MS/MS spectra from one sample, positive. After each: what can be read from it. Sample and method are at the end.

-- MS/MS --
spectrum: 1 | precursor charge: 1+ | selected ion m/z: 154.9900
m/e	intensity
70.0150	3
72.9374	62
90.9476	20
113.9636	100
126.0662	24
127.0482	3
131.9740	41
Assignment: Reads as inorganic or metal-containing ion. Eluted at 562 s.

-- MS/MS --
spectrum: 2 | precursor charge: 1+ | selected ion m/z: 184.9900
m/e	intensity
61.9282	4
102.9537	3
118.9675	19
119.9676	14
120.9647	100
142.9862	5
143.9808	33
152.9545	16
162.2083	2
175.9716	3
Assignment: Reads as inorganic or metal-containing ion. Eluted at 565 s.

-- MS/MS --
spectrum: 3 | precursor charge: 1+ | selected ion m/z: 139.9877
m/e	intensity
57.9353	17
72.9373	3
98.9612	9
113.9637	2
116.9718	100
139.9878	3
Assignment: Reads as inorganic or metal-containing ion. Eluted at 567 s.

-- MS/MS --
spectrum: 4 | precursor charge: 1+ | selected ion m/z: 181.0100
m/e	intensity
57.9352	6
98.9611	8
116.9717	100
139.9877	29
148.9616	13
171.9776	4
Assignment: Reads as inorganic or metal-containing ion. Eluted at 568 s.

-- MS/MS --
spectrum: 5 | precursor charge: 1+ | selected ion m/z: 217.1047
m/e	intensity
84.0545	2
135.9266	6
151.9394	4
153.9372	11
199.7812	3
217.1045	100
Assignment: Reads as inorganic or metal-containing ion. A better scan would help confirm this. Eluted at 562 s.

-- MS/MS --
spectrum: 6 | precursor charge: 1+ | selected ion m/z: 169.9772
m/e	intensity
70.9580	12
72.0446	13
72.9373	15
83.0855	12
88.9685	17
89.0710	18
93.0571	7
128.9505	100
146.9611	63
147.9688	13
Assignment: Reads as inorganic or metal-containing ion. Eluted at 563 s.

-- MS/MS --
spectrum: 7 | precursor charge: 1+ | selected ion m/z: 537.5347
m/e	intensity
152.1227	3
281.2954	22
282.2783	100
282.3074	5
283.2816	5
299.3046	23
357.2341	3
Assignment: [M+H]+ of C34H68N2O2; a weak lead is N-[2-(hexadecanoylamino)ethyl]hexadecanamide, CCCCCCCCCCCCCCCC(=O)NCCNC(=O)CCCCCCCCCCCCCCC or something close to it. Class: Fatty Acyls. Eluted at 564 s.
Structure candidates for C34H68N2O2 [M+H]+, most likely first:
  68% N-[2-(hexadecanoylamino)ethyl]hexadecanamide, CCCCCCCCCCCCCCCC(=O)NCCNC(=O)CCCCCCCCCCCCCCC
  32% not listed
Fragment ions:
  281.2954: C18H37N2+
  282.2783: C18H36NO+
  299.3046: C18H39N2O+

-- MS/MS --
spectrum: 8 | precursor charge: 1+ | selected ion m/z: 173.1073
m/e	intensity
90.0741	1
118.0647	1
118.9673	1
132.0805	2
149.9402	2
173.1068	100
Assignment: Tentative composition C11H13N2+. Eluted at 567 s.

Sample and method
MS platform: Q Exactive
Run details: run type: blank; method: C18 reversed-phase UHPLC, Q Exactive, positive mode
Study: SEED - Rat Cecum
MassIVE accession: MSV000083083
